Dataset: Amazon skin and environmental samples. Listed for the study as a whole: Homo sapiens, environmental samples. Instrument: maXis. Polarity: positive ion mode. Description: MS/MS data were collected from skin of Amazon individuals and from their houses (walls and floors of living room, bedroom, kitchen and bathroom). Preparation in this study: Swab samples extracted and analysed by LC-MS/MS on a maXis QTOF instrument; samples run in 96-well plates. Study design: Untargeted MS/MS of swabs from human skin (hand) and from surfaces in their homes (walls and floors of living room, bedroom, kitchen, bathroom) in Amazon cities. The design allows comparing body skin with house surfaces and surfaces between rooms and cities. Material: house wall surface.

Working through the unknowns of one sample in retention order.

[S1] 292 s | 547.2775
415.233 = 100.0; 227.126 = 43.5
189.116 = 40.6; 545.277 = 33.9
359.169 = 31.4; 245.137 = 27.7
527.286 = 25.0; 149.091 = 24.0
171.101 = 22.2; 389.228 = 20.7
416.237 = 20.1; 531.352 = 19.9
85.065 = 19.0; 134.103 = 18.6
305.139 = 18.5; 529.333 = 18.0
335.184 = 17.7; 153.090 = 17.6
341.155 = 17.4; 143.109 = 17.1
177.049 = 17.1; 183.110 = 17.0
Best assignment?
Mass differences fit C5H8O4 to 415.233.

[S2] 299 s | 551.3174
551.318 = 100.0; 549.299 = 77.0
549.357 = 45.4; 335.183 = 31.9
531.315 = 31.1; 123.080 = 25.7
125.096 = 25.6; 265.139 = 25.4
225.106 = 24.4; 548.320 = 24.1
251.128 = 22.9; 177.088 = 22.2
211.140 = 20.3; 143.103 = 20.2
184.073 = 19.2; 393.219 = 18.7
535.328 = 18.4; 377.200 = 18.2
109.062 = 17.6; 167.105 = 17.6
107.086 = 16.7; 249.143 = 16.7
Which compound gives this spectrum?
Small ions: 107.086 C8H11+.

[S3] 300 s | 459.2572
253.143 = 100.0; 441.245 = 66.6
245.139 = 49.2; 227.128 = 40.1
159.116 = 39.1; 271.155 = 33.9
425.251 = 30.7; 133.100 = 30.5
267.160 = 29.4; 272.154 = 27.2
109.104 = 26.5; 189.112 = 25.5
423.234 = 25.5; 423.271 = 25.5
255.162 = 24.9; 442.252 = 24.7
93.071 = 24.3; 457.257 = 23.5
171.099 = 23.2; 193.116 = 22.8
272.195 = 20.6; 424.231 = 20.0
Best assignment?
Mass differences fit H2O to 441.245, 2 H2O to 423.234. Small ions: 159.116 C12H15+, 93.071 C7H9+.

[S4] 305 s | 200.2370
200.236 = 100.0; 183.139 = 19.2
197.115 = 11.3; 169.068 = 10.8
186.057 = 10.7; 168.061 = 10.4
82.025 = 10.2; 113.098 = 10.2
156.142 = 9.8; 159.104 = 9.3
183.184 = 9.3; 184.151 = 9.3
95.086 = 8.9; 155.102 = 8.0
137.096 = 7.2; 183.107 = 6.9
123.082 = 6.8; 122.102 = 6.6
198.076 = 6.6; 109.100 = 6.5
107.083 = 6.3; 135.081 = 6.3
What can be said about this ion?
Tentative composition C13H30N+. A better scan would help confirm this.

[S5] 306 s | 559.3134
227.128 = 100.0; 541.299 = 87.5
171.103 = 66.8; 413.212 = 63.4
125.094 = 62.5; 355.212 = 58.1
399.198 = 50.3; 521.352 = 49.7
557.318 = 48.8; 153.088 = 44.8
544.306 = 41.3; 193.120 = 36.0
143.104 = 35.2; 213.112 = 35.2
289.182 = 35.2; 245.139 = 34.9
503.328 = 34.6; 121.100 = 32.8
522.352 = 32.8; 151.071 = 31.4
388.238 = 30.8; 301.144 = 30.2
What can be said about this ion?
Candidate ion formulas, none certain: C29H43N4O7+, score 0.14.

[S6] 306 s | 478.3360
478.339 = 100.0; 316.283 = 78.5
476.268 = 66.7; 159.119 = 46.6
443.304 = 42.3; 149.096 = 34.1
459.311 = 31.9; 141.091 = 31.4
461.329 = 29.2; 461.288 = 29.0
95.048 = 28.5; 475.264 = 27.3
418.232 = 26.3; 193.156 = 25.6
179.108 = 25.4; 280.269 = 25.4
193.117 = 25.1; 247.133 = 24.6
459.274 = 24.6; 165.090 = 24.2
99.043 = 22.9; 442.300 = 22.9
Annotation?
Mass differences fit C6H10O5 to 316.283.

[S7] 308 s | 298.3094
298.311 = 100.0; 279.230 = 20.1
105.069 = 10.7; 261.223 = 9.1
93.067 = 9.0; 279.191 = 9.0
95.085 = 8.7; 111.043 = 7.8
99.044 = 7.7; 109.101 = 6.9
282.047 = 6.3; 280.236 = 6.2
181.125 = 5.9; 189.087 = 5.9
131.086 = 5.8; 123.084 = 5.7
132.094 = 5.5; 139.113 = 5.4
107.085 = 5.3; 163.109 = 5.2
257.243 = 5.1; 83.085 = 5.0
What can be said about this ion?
Tentative composition C19H40NO+. A better scan would help confirm this.

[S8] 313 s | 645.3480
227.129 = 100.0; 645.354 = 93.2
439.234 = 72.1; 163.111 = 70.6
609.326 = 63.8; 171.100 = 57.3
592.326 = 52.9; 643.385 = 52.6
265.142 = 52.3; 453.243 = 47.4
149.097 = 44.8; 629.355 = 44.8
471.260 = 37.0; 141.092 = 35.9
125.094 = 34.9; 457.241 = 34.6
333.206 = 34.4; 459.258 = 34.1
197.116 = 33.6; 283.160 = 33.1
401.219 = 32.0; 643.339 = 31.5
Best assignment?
Mass differences fit 2 H2O to 609.326. Small ions: 149.097 C10H13O+.

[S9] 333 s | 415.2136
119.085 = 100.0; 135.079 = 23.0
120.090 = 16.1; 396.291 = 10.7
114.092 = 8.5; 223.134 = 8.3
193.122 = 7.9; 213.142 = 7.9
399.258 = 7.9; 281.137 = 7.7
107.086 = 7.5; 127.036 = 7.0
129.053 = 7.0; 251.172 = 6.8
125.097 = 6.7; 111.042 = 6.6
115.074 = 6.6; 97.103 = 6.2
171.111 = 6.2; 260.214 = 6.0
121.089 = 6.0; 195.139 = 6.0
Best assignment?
C24H31O6+; most likely C24H30O6 as [M+H]+. No structure assigned. Estimated probability 0.72.
Peak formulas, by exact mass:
  m/z 281.137 C15H21O5+
  m/z 223.134 C13H19O3+
  m/z 195.139 C12H19O2+
  m/z 193.122 C12H17O2+
  m/z 125.097 C8H13O+
  m/z 119.085 C9H11+
  m/z 115.074 C6H11O2+
  m/z 107.086 C8H11+

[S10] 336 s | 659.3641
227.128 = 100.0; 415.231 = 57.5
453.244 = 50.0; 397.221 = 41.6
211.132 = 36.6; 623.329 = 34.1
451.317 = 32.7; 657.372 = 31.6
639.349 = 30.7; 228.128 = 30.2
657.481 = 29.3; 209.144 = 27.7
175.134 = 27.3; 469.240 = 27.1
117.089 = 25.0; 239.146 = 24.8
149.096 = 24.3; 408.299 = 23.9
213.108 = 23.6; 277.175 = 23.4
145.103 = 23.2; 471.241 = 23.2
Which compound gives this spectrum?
Tentative composition C33H55O13+. A better scan would help confirm this.

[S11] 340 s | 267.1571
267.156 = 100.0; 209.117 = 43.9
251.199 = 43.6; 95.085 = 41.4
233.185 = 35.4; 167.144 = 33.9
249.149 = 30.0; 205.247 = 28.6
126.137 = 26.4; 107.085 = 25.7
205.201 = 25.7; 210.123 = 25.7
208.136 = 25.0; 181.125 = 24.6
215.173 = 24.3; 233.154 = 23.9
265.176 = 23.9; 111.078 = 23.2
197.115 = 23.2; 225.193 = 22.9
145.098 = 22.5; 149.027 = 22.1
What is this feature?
Tentative composition C13H24NaO4+. Some main peaks are unassigned, so the spectrum may be mixed.

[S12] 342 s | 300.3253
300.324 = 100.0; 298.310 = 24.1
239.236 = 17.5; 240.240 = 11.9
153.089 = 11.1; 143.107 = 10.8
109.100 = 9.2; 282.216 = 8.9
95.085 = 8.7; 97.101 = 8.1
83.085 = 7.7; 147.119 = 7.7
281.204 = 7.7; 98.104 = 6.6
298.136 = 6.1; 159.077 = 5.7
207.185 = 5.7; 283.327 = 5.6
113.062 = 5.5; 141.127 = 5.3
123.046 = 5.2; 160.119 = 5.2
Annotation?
Small ions: 97.101 C7H13+, 95.085 C7H11+, 83.085 C6H11+.

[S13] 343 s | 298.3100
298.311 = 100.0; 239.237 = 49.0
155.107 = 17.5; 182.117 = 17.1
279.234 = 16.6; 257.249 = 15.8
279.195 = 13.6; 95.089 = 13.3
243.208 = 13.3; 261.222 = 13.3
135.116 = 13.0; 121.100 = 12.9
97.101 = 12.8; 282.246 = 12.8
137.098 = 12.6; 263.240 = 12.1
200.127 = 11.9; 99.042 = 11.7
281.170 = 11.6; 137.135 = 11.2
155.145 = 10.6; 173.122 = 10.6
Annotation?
Tentative composition C19H40NO+. Some main peaks are unassigned, so the spectrum may be mixed.

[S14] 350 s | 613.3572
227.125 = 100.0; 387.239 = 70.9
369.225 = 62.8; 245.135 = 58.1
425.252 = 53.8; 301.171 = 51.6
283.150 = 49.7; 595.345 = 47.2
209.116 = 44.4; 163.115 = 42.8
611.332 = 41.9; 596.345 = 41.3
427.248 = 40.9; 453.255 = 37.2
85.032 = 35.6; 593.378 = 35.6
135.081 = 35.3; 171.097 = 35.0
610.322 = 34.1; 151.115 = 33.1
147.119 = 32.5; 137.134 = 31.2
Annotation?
Mass differences fit H2O to 595.345. Small ions: 135.081 C9H11O+.

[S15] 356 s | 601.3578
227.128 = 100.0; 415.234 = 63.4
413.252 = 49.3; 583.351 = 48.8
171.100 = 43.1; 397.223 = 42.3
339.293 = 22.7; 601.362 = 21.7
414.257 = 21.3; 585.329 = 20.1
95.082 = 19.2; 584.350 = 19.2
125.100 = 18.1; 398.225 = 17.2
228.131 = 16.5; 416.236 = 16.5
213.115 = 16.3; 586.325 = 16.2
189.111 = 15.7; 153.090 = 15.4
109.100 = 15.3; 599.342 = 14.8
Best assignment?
Candidate ion formulas, none certain: C30H50N4NaO7+, score 0.12.

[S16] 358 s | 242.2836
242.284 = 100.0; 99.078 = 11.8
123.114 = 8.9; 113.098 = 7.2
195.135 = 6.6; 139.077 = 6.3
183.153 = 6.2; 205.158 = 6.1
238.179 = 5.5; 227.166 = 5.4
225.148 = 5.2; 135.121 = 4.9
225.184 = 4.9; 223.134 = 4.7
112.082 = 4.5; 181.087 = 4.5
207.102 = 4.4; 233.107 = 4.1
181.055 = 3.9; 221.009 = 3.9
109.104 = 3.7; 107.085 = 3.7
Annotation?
Tentative composition C16H36N+. A better scan would help confirm this.

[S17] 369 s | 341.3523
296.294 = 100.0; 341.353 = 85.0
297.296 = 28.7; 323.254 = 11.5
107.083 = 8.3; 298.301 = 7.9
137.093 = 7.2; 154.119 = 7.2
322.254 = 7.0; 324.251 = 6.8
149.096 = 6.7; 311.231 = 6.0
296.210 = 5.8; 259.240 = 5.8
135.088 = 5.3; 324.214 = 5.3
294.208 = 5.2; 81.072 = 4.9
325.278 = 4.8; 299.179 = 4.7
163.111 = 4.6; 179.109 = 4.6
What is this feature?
Tentative composition C21H45N2O+. The call may need more than this one scan. Estimated probability 0.63.
Possible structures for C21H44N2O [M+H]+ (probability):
  N-[3-(dimethylamino)propyl]hexadecanamide, CCCCCCCCCCCCCCCC(=O)NCCCN(C)C: 24%
  N-[2-(dimethylamino)ethyl]heptadecanamide, CCCCCCCCCCCCCCCCC(=O)NCCN(C)C: 3%
  not listed: 73%
Peak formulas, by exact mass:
  m/z 341.353 C21H45N2O+ (precursor)
  m/z 296.294 C19H38NO+

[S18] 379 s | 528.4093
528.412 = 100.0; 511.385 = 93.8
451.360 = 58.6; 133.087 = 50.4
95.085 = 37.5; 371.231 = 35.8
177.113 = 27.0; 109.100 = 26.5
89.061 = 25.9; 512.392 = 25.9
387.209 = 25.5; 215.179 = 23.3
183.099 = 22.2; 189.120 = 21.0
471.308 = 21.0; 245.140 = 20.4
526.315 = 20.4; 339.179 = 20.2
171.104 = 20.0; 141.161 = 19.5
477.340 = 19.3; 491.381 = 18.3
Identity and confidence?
Tentative composition C26H58NO9+. A better scan would help confirm this.

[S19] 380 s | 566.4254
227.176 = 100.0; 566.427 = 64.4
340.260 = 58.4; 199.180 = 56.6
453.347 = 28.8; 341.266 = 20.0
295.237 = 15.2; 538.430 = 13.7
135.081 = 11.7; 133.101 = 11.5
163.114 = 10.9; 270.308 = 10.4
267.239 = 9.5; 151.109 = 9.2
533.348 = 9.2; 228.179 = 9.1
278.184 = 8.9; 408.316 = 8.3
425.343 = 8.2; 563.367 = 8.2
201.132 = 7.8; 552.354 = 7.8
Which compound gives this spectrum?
C30H56N5O5+; most likely C30H55N5O5 as [M+H]+. No structure assigned. Likely class: Carboxylic acids and derivatives. A better scan would help confirm this. Estimated probability 0.81.
Possible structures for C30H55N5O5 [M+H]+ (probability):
  CC(C)CC1NC(=O)C(CC(C)C)NC(=O)C(CC(C)C)NC(=O)C(CC(C)C)NC(=O)C(CC(C)C)NC1=O: 15%
  Viscumamide, CCC(C)C1NC(=O)C(CC(C)C)NC(=O)C(C(C)CC)NC(=O)C(CC(C)C)NC(=O)C(CC(C)C)NC1=O: 11%
  Clavatustide C, CCC(C)C1NC(=O)C(CC(C)C)NC(=O)C(CC(C)C)NC(=O)C(CC(C)C)NC(=O)C(C(C)CC)NC1=O: 6%
  Cyclo-(L-Ile-Leu-Leu-Leu-Leu), CCC(C)C1NC(=O)C(CC(C)C)NC(=O)C(CC(C)C)NC(=O)C(CC(C)C)NC(=O)C(CC(C)C)NC1=O: 5%
  not listed: 63%
Peak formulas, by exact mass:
  m/z 566.427 C30H56N5O5+ (precursor)
  m/z 538.430 C29H56N5O4+
  m/z 453.347 C29H45N2O2+
  m/z 408.316 C18H42N5O5+
  m/z 340.260 C18H34N3O3+
  m/z 295.237 C17H31N2O2+
  m/z 227.176 C12H23N2O2+
  m/z 199.180 C11H23N2O+
  m/z 135.081 C9H11O+
  m/z 133.101 C10H13+

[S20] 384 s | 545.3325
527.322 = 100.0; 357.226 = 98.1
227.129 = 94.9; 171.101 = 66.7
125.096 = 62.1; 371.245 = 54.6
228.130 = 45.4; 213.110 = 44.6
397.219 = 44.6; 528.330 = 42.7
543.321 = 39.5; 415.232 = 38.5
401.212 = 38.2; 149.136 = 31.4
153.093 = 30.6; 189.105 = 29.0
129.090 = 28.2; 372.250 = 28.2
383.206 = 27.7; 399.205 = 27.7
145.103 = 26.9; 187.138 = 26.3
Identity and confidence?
Tentative composition C28H49O10+.
Peak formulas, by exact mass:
  m/z 528.330 C28H48O9+•
  m/z 527.322 C28H47O9+
  m/z 415.232 C21H35O8+
  m/z 383.206 C20H31O7+
  m/z 371.245 C20H35O6+
  m/z 357.226 C19H33O6+
  m/z 227.129 C12H19O4+
  m/z 171.101 C9H15O3+
  m/z 129.090 C7H13O2+
  m/z 125.096 C8H13O+

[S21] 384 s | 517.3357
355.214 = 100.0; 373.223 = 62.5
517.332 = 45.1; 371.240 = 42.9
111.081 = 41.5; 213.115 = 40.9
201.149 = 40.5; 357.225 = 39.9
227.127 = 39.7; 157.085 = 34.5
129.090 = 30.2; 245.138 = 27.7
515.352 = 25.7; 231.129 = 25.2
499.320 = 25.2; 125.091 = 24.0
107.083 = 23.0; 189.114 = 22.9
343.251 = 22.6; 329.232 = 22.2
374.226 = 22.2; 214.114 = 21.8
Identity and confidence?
Small ions: 111.081 C7H11O+.

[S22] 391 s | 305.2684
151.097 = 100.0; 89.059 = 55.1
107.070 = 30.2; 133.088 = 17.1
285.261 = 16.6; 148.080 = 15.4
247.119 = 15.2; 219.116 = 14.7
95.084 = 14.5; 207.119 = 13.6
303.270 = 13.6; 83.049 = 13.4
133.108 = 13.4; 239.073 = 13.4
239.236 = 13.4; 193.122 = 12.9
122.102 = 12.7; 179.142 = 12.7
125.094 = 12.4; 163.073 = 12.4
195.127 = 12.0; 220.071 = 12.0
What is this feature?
C17H37O4+; most likely C17H36O4 as [M+H]+. No structure assigned. Some main peaks are unassigned, so the spectrum may be mixed.
